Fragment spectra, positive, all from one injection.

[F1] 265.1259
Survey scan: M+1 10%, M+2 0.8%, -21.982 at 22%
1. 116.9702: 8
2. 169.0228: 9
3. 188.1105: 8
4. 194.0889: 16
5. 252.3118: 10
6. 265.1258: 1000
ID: Ion formula probably C10H18N4NaO3+. A better scan would help confirm this. Observed at 9.6 min. Collision energy 35.

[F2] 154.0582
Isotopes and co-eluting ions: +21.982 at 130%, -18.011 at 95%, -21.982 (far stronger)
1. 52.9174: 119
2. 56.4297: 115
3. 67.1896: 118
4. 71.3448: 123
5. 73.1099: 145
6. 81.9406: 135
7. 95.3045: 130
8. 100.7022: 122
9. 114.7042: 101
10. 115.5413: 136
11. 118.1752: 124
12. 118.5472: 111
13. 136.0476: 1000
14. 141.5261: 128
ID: Ion C4H9N3NaO2+, likely [M+Na]+ of C4H9N3O2; structure open. Much of the strong signal is not assigned to this ion. Observed at 9.8 min. Collision energy 35.

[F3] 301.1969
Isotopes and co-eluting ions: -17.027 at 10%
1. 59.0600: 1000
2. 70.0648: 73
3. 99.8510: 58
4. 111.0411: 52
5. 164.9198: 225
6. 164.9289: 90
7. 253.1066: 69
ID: No annotation. Observed at 9.6 min. Collision energy 35.

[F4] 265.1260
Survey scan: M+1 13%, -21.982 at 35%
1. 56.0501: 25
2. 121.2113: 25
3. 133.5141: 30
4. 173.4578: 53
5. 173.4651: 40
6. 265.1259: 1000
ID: Ion formula probably C10H18N4NaO3+. A better scan would help confirm this. Observed at 9.6 min. Collision energy 35.

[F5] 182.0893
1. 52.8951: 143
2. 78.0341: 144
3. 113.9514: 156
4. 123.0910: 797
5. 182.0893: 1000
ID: Ion formula probably C6H13N3NaO2+. This ion alone may not settle the call. Observed at 9.7 min. Collision energy 35.

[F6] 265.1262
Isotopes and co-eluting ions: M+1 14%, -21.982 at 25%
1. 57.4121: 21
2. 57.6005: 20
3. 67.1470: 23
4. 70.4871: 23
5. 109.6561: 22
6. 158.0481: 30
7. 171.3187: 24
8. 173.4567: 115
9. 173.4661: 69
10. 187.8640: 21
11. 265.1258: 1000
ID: Ion formula probably C10H18N4NaO3+. A better scan would help confirm this. Observed at 9.7 min. Collision energy 35.

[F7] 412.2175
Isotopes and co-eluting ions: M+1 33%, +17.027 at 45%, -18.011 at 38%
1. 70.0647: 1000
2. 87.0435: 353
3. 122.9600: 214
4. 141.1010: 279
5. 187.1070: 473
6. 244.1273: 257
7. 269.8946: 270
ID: Ion C18H30N5O6+, likely [M+H]+ of C18H29N5O6; structure open. Likely class: Polypeptides. Observed at 9.6 min. Collision energy 35.
Ranked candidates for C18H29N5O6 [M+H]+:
  CC(NC(=O)C1CCCN1C(=O)CNC(=O)C(C)NC(=O)C1CCCN1)C(=O)O (in silico), p=14%
  something else, p=86%
Peaks:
  70.0647 = C4H8N+
  87.0435 = C4H7O2+
  141.1010 = C7H13N2O+
  187.1070 = C8H15N2O3+
  244.1273 = C10H18N3O4+

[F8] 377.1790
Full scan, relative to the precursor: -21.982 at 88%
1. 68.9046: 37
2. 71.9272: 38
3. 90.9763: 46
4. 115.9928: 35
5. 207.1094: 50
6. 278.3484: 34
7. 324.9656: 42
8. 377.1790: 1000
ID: Ion formula probably C16H26N4NaO5+. This ion alone may not settle the call. Observed at 9.7 min. Collision energy 35.

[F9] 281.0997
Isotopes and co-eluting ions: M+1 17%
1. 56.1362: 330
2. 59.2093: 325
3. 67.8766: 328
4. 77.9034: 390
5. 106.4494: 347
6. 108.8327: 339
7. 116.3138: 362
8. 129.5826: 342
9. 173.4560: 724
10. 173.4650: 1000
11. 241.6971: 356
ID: The ion is C10H18KN4O3+. This ion alone may not settle the call. Much of the strong signal is not assigned to this ion. Observed at 9.7 min. Collision energy 35.

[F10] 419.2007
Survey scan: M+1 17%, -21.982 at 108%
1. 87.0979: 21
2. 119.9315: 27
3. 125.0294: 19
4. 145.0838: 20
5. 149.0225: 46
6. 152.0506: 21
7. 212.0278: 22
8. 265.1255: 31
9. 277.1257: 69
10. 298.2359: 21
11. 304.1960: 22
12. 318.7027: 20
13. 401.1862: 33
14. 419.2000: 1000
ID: Ion C17H28N6NaO5+, likely [M+Na]+ of C17H28N6O5; structure open. This ion alone may not settle the call. Observed at 9.7 min. Collision energy 35.
Peaks:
  149.0225 = C8H5O3+
  265.1255 = C10H18N4NaO3+
  277.1257 = C11H18N4NaO3+
  304.1960 = C12H26N5O4+
  419.2000 = C17H28N6NaO5+ (precursor)

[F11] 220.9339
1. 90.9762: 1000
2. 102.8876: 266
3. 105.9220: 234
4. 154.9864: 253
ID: Reads as inorganic or metal-containing ion. Observed at 9.7 min. Collision energy 35.

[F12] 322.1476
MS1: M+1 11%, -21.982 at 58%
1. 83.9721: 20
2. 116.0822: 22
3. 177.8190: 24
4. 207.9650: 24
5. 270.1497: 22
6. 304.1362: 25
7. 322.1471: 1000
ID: Ion formula probably C12H21N5NaO4+. A better scan would help confirm this. Observed at 9.8 min. Collision energy 35.

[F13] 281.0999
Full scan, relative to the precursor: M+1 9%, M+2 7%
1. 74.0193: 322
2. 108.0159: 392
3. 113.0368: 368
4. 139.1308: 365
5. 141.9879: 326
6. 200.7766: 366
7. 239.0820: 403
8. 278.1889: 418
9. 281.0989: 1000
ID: Ion formula probably C10H18KN4O3+. This ion alone may not settle the call. Much of the strong signal is not assigned to this ion. Observed at 9.6 min. Collision energy 35.

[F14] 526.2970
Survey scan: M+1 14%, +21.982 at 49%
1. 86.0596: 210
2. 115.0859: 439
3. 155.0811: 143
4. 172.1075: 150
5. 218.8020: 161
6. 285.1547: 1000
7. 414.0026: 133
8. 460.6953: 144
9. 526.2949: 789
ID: Unassigned. Observed at 9.7 min. Collision energy 35.

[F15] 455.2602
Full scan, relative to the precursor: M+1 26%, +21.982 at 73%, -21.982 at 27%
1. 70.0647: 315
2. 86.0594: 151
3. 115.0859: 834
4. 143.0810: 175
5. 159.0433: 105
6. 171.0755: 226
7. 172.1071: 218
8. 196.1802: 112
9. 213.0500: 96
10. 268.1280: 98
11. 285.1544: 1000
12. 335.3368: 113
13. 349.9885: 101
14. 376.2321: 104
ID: Ion formula probably C20H35N6O6+. Observed at 9.7 min. Collision energy 35.
Peaks:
  70.0647 = C4H8N+
  86.0594 = C4H8NO+
  115.0859 = C5H11N2O+
  143.0810 = C6H11N2O2+
  159.0433 = C10H7O2+
  171.0755 = C7H11N2O3+
  172.1071 = C7H14N3O2+
  196.1802 = C11H22N3+
  268.1280 = C12H18N3O4+
  285.1544 = C12H21N4O4+
  376.2321 = C19H30N5O3+

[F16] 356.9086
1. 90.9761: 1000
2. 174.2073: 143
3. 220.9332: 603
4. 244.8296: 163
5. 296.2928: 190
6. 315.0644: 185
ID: Reads as inorganic or metal-containing ion. Observed at 9.6 min. Collision energy 35.

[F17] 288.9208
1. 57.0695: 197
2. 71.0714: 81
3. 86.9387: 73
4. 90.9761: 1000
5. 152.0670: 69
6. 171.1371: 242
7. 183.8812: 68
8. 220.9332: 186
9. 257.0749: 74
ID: Unassigned. Observed at 9.6 min. Collision energy 35.

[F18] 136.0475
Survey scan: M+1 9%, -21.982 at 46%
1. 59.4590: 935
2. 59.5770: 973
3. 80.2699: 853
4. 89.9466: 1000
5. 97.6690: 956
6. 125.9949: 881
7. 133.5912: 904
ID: Ion formula probably C4H7N3NaO+. This ion alone may not settle the call. Much of the strong signal is not assigned to this ion. Observed at 9.8 min. Collision energy 35.

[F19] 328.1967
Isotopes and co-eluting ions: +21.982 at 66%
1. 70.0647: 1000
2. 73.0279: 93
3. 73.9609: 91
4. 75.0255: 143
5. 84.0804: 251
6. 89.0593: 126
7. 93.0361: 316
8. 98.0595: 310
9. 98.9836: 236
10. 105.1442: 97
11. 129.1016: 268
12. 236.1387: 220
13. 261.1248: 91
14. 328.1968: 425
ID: Ion C14H26N5O4+, likely [M+H]+ of C14H25N5O4; structure open. Observed at 9.7 min. Collision energy 35.
Ranked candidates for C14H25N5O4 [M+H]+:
  NCCCCC(NC(=O)C1CCCN1C=O)C(=O)NCC(N)=O (in silico), p=22%
  something else, p=78%
Peaks:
  70.0647 = C4H8N+
  73.0279 = C3H5O2+
  84.0804 = C5H10N+
  98.0595 = C5H8NO+
  129.1016 = C6H13N2O+
  236.1387 = C12H18N3O2+
  328.1968 = C14H26N5O4+ (precursor)

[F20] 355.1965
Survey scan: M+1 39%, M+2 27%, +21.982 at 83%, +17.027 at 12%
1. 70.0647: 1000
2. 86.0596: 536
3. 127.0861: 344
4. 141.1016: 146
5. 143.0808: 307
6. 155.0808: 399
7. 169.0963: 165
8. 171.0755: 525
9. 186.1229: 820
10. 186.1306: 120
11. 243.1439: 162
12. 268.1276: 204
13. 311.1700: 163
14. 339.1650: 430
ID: Ion C16H27N4O5+, likely [M+H]+ of C16H26N4O5; structure open. Likely class: Carboxylic acids and derivatives. A better scan would help confirm this. Observed at 9.7 min. Collision energy 35.
Ranked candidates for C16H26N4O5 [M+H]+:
  O=C(NCC(=O)N1CCCC1C(=O)N1CCOCC1)C1CC(O)CN1 (in silico), p=10%
  something else, p=90%
Peaks:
  70.0647 = C4H8N+
  86.0596 = C4H8NO+
  127.0861 = C6H11N2O+
  141.1016 = C7H13N2O+
  143.0808 = C6H11N2O2+
  155.0808 = C7H11N2O2+
  169.0963 = C8H13N2O2+
  171.0755 = C7H11N2O3+
  186.1229 = C8H16N3O2+
  243.1439 = C10H19N4O3+
  268.1276 = C12H18N3O4+
  311.1700 = C14H23N4O4+
  339.1650 = C15H23N4O5+

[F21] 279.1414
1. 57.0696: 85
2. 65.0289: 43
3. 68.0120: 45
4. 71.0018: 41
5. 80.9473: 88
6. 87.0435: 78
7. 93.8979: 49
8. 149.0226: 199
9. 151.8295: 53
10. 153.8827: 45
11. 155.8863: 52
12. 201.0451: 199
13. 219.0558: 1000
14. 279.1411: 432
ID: No confident match or formula. The spectrum may be mixed. Observed at 9.6 min. Collision energy 35.

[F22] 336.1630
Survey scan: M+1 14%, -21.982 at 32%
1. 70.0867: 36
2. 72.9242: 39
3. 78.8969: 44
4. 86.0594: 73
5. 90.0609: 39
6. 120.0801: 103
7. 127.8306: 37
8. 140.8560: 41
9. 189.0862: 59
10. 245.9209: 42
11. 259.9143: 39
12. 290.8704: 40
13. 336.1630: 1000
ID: The ion is C13H23N5NaO4+. This ion alone may not settle the call. Observed at 9.6 min. Collision energy 35.

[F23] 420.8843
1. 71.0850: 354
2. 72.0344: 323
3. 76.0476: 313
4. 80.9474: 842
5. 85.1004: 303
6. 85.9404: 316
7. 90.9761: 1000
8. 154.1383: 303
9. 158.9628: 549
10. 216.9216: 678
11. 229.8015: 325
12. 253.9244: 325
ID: Reads as inorganic or metal-containing ion. The spectrum may be mixed. Observed at 9.6 min. Collision energy 35.

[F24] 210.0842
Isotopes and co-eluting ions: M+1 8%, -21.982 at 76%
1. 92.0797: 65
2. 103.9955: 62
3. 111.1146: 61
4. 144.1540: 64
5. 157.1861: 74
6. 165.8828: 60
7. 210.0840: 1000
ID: The ion is C7H13N3NaO3+. This ion alone may not settle the call. Observed at 9.8 min. Collision energy 35.

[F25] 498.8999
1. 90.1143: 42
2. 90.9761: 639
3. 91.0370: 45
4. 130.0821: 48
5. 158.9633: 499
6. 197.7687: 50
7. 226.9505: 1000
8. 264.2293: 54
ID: Likely salt cluster ion: C7H3O10F6Na6+. Observed at 9.6 min. Collision energy 35.

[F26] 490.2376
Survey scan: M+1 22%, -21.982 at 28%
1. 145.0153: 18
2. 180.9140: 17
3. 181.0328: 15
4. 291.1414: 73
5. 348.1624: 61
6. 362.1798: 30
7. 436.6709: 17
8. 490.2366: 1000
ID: Ion formula probably C20H33N7NaO6+. This ion alone may not settle the call. Observed at 9.8 min. Collision energy 35.
Peaks:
  181.0328 = C4H6N4NaO3+
  291.1414 = C12H20N4NaO3+
  348.1624 = C14H23N5NaO4+
  362.1798 = C17H24N5O4+
  490.2366 = C20H33N7NaO6+ (precursor)

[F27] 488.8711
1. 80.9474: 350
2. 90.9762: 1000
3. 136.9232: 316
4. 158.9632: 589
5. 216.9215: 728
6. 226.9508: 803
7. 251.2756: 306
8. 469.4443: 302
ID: Reads as inorganic or metal-containing ion. The spectrum may be mixed. Observed at 9.6 min. Collision energy 35.

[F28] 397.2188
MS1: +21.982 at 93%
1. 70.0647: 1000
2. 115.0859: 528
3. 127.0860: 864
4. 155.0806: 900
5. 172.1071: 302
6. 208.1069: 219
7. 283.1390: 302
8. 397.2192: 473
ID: Ion C17H29N6O5+, likely [M+H]+ of C17H28N6O5; structure open. Observed at 9.7 min. Collision energy 35.
Ranked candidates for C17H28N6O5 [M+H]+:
  NCC(=O)N1CCCC1C(=O)NC(CCC(N)=O)C(=O)N1CCCC1C(N)=O (in silico), p=16%
  CC(NC(=O)C1CCCN1C(=O)CN)C(=O)NCC(=O)N1CCCC1C(N)=O, p=9%
  something else, p=75%
Peaks:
  70.0647 = C4H8N+
  115.0859 = C5H11N2O+
  127.0860 = C6H11N2O+
  155.0806 = C7H11N2O2+
  172.1071 = C7H14N3O2+
  208.1069 = C10H14N3O2+
  283.1390 = C12H19N4O4+
  397.2192 = C17H29N6O5+ (precursor)

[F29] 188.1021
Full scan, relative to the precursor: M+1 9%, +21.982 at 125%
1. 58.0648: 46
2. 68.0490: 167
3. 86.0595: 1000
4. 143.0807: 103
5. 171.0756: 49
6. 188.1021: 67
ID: [M+H]+ of C7H13N3O3; a weak lead is N-(2-amino-2-oxoethyl)-4-hydroxypyrrolidine-2-carboxamide, NC(=O)CNC(=O)C1CC(O)CN1 or something close to it. Observed at 9.8 min. Collision energy 35.
Ranked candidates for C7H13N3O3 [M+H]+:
  N-(2-amino-2-oxoethyl)-4-hydroxypyrrolidine-2-carboxamide, NC(=O)CNC(=O)C1CC(O)CN1, p=67%
  something else, p=33%
Peaks:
  58.0648 = C3H8N+
  68.0490 = C4H6N+
  86.0595 = C4H8NO+
  143.0807 = C6H11N2O2+
  171.0756 = C7H11N2O3+
  188.1021 = C7H14N3O3+ (precursor)

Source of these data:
Organism or sample type: Homo sapiens
Instrument: Obitrap ID-X Tribrid
Clinical group: deceased body donor
Method: HILIC, positive ESI, metabolomics
Time: 2-10 days (fresh, pre-placement)
Material: tibial bone
Decomposition stage: Fresh
Study: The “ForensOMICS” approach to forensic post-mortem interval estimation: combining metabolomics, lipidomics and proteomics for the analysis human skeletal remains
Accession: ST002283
